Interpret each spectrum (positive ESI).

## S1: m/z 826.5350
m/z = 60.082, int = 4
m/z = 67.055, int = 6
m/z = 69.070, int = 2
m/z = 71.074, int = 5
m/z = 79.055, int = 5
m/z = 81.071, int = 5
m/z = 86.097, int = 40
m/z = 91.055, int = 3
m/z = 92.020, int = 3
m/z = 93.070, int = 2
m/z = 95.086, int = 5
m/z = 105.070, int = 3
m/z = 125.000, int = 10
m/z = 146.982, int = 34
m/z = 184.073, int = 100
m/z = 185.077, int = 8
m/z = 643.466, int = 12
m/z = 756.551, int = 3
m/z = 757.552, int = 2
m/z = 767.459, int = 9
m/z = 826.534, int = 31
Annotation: Tentative composition C46H78NNaO8P+. Class: Glycerophospholipids. RT 609 s.
Peak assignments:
- 826.534 = C46H78NNaO8P+ (precursor)
- 146.982 = C2H5NaO4P+
- 95.086 = C7H11+
- 86.097 = C5H12N+
- 81.071 = C6H9+
- 79.055 = C6H7+
- 67.055 = C5H7+

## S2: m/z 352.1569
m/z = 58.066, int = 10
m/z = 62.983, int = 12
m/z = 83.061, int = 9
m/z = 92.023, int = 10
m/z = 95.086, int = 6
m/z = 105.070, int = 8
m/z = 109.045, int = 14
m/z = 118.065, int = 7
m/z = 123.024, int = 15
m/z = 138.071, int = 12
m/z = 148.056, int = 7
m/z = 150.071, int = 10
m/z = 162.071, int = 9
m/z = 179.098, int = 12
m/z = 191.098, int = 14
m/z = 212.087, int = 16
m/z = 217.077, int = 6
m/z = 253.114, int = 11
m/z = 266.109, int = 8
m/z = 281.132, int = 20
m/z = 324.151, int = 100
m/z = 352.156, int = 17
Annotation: Fragments with one fitting formula: 118.065 C8H8N+, 105.070 C8H9+, 95.086 C7H11+, 83.061 C4H7N2+. RT 610 s.

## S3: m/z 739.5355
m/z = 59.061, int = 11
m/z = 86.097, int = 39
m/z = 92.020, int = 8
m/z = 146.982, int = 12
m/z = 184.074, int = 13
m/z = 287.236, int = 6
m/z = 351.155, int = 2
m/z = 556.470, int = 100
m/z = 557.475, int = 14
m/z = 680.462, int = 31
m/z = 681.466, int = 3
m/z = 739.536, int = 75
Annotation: The ion is C39H77N2NaO7P+. RT 610 s.

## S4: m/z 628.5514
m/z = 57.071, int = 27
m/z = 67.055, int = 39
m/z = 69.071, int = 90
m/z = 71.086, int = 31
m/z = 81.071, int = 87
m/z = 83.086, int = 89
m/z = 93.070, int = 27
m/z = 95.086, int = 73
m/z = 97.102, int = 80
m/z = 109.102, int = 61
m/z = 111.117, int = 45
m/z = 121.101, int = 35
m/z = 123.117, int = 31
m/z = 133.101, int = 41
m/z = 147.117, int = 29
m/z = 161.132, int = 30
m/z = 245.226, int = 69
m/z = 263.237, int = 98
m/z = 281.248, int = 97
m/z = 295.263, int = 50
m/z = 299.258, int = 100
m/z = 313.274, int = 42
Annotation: Likely formula C37H70O6 ([M+NH4]+, ion C37H74NO6+). RT 612 s.
Peak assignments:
- 313.274 = C19H37O3+
- 295.263 = C19H35O2+
- 281.248 = C18H33O2+
- 245.226 = C18H29+
- 161.132 = C12H17+
- 147.117 = C11H15+
- 133.101 = C10H13+
- 123.117 = C9H15+
- 121.101 = C9H13+
- 111.117 = C8H15+
- 109.102 = C8H13+
- 97.102 = C7H13+
- 95.086 = C7H11+
- 93.070 = C7H9+
- 83.086 = C6H11+
- 81.071 = C6H9+
- 71.086 = C5H11+
- 69.071 = C5H9+
- 67.055 = C5H7+
- 57.071 = C4H9+

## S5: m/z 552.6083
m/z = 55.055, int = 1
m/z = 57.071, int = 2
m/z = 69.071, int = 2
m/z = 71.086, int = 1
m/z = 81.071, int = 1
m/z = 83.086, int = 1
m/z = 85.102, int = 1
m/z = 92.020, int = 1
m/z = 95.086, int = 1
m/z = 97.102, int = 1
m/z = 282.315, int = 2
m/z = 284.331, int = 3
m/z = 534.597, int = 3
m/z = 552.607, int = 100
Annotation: The ion is C37H78NO+. RT 612 s.
Peak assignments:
- 552.607 = C37H78NO+ (precursor)
- 97.102 = C7H13+
- 95.086 = C7H11+
- 85.102 = C6H13+
- 83.086 = C6H11+
- 81.071 = C6H9+
- 71.086 = C5H11+
- 69.071 = C5H9+
- 57.071 = C4H9+
- 55.055 = C4H7+

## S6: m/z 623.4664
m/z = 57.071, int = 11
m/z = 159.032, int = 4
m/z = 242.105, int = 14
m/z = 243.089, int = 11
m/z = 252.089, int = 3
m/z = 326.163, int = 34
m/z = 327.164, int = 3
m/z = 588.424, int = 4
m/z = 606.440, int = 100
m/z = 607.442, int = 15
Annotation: Ranked ion formulas (unconfirmed): C34H64N4O4P+ 0.09. RT 616 s.

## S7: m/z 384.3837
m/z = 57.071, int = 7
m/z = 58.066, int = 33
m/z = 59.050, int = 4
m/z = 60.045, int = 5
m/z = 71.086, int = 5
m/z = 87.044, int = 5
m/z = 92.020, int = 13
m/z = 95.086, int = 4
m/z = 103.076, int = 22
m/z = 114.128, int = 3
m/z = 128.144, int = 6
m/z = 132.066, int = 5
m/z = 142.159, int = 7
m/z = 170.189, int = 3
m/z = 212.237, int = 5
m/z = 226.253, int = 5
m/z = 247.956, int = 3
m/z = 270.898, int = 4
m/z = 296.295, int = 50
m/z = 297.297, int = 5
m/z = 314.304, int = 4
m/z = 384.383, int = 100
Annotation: The ion is C24H50NO2+. RT 616 s.
Peak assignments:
- 384.383 = C24H50NO2+ (precursor)
- 226.253 = C15H32N+
- 212.237 = C14H30N+
- 142.159 = C9H20N+
- 128.144 = C8H18N+
- 114.128 = C7H16N+
- 103.076 = C5H11O2+
- 95.086 = C7H11+
- 87.044 = C4H7O2+
- 71.086 = C5H11+
- 60.045 = C2H6NO+
- 59.050 = C3H7O+
- 58.066 = C3H8N+
- 57.071 = C4H9+

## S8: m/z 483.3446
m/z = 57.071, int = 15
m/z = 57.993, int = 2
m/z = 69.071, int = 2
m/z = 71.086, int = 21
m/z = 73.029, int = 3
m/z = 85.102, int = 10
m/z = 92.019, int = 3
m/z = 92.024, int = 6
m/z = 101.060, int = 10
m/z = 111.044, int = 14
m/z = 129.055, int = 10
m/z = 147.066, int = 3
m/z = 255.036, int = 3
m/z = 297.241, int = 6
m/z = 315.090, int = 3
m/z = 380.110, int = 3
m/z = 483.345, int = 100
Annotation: Likely formula C29H48O4 ([M+Na]+, ion C29H48NaO4+). Class: Benzene and substituted derivatives. This ion alone may not settle the call. RT 618 s.
Peak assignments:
- 483.345 = C29H48NaO4+ (precursor)
- 297.241 = C16H34NaO3+
- 147.066 = C6H11O4+
- 129.055 = C6H9O3+
- 111.044 = C6H7O2+
- 101.060 = C5H9O2+
- 85.102 = C6H13+
- 73.029 = C3H5O2+
- 71.086 = C5H11+
- 69.071 = C5H9+
- 57.071 = C4H9+

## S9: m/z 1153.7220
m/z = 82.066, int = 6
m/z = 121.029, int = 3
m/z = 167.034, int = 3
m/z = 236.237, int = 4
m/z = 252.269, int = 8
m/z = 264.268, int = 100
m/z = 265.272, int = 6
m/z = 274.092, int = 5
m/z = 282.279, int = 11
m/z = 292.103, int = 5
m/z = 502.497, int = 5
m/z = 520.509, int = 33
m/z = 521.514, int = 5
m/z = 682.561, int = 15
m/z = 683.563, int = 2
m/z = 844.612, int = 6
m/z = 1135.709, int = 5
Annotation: The ion is C57H105N2O21+. RT 619 s.

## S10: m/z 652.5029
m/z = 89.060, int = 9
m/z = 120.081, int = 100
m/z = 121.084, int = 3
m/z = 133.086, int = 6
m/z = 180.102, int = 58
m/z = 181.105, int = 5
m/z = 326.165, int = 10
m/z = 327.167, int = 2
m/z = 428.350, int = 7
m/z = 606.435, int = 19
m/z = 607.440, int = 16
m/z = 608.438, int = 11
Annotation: Tentative composition C40H66N3O4+. RT 619 s.
Peak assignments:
- 428.350 = C23H46N3O4+
- 180.102 = C10H14NO2+
- 120.081 = C8H10N+

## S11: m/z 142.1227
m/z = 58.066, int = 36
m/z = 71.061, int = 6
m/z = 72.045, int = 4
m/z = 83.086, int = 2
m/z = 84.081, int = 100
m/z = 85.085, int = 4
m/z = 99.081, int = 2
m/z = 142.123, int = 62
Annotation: Likely formula C8H15NO ([M+H]+, ion C8H16NO+). RT 620 s.
Peak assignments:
- 142.123 = C8H16NO+ (precursor)
- 84.081 = C5H10N+
- 72.045 = C3H6NO+
- 58.066 = C3H8N+

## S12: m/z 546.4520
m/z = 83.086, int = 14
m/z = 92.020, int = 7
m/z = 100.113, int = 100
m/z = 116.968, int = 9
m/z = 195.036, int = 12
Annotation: Ranked ion formulas (unconfirmed): C34H60NO4+ 0.76. Assuming C34H60NO4+: fragment formulas: 100.113 C6H14N+, 83.086 C6H11+. RT 620 s.

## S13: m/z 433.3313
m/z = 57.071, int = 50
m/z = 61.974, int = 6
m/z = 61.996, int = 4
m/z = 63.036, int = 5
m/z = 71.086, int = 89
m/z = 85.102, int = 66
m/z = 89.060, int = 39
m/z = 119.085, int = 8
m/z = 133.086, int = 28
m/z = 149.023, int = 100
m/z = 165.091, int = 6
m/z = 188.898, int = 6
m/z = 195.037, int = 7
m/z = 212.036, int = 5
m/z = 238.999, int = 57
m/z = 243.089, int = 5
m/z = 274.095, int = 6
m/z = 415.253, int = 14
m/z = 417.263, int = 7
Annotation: Likely formula C27H44O4 ([M+H]+, ion C27H45O4+). Class: Benzene and substituted derivatives. RT 620 s.
Peak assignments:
- 165.091 = C10H13O2+
- 149.023 = C8H5O3+
- 119.085 = C9H11+
- 85.102 = C6H13+
- 71.086 = C5H11+
- 57.071 = C4H9+
Chance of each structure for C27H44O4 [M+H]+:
- 14% CC(C)CCCCCCCOC(=O)c1ccccc1C(=O)OCCCCCCC(C)C
- 9% 2-O-decyl 1-O-nonyl benzene-1,2-dicarboxylate, CCCCCCCCCCOC(=O)c1ccccc1C(=O)OCCCCCCCCC
- 77% none of these

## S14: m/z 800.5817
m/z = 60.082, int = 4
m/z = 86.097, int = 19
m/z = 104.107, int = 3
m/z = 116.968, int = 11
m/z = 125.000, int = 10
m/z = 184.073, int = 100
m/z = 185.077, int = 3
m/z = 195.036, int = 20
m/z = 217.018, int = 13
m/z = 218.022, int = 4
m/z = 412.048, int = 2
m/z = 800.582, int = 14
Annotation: Tentative composition C44H83NO9P+. Class: Glycerophospholipids. RT 621 s.
Peak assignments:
- 800.582 = C44H83NO9P+ (precursor)
- 184.073 = C5H15NO4P+
- 125.000 = C2H6O4P+
- 86.097 = C5H12N+
- 60.082 = C3H10N+

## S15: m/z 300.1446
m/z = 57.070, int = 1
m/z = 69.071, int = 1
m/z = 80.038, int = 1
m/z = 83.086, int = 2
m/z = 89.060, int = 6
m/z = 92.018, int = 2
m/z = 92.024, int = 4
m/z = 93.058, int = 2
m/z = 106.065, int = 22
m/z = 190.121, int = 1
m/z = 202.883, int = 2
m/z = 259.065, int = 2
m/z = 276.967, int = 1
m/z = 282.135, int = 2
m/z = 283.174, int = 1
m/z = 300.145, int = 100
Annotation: Ranked ion formulas (unconfirmed): C14H22NO6+ 0.89. The first would be C14H21NO6 as [M+H]+. Assuming C14H22NO6+: fragments: 282.135 C14H20NO5+, 106.065 C7H8N+, 89.060 C4H9O2+, 83.086 C6H11+, 69.071 C5H9+, 57.070 C4H9+. Losses from the precursor: H2O to 282.135. RT 621 s.

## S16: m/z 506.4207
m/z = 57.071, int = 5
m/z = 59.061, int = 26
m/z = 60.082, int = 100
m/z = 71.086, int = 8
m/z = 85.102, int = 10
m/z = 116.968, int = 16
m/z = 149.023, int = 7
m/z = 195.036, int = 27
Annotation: Tentative composition C31H56NO4+. This spectrum alone may not be enough to confirm it. RT 623 s.
Peak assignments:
- 149.023 = C8H5O3+
- 85.102 = C6H13+
- 71.086 = C5H11+
- 57.071 = C4H9+

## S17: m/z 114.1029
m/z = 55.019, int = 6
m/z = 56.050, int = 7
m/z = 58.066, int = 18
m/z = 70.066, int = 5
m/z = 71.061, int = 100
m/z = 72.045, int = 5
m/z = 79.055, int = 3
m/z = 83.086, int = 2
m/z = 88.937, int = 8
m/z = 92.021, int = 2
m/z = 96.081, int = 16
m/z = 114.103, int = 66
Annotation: Likely formula C5H11N3 ([M+H]+, ion C5H12N3+). RT 623 s.
Peak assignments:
- 114.103 = C5H12N3+ (precursor)
- 71.061 = C3H7N2+
- 70.066 = C4H8N+
- 58.066 = C3H8N+
- 56.050 = C3H6N+

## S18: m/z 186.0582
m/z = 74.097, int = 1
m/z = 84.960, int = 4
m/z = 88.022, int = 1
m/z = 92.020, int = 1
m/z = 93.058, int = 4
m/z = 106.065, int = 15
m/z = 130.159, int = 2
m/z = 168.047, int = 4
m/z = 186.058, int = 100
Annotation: Tentative composition C8H12NO2S+. RT 624 s.
Peak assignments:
- 186.058 = C8H12NO2S+ (precursor)
- 106.065 = C7H8N+
- 93.058 = C6H7N+•
- 88.022 = C3H6NS+

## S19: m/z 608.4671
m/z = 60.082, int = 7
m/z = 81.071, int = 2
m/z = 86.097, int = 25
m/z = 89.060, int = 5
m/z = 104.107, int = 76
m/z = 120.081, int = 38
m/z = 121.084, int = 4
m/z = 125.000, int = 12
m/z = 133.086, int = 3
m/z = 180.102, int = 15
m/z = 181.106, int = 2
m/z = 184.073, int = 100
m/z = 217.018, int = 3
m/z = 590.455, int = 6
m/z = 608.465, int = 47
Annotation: Probably LPC 24:0, C32H66NO7P, as [M+H]+. RT 624 s.
Peak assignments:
- 608.465 = C32H67NO7P+ (precursor)
- 590.455 = C32H65NO6P+
- 184.073 = C5H15NO4P+
- 180.102 = C10H14NO2+
- 125.000 = C2H6O4P+
- 120.081 = C8H10N+
- 104.107 = C5H14NO+
- 86.097 = C5H12N+
- 60.082 = C3H10N+

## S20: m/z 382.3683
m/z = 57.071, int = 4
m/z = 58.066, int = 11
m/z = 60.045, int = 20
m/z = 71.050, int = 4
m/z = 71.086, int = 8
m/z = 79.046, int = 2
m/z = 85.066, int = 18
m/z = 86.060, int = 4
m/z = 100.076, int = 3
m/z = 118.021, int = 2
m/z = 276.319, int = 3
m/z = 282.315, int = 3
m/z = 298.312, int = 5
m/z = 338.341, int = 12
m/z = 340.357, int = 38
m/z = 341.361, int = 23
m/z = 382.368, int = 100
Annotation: Tentative composition C24H48NO2+. RT 625 s.

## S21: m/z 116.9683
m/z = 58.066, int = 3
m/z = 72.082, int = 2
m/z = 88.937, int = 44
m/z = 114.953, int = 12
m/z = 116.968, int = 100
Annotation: Likely inorganic or metal-containing ion. RT 626 s.

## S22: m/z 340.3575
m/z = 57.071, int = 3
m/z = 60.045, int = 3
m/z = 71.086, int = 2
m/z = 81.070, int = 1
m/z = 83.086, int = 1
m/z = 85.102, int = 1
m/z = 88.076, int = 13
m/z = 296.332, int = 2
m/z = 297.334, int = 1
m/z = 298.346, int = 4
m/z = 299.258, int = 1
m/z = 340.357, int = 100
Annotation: Tentatively N-icosylacetamide, CCCCCCCCCCCCCCCCCCCCNC(C)=O or a related isomer (C22H45NO, [M+H]+). RT 626 s.
Peak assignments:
- 340.357 = C22H46NO+ (precursor)
- 296.332 = C20H42N+
- 88.076 = C4H10NO+
- 85.102 = C6H13+
- 83.086 = C6H11+
- 81.070 = C6H9+
- 71.086 = C5H11+
- 60.045 = C2H6NO+
- 57.071 = C4H9+
Chance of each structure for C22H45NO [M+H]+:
- 59% N-icosylacetamide, CCCCCCCCCCCCCCCCCCCCNC(C)=O
- 9% Docosanamide, CCCCCCCCCCCCCCCCCCCCCC(N)=O
- 32% none of these

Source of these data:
Organism or sample type: Homo sapiens
Instrument: Q-Exactive MS
Study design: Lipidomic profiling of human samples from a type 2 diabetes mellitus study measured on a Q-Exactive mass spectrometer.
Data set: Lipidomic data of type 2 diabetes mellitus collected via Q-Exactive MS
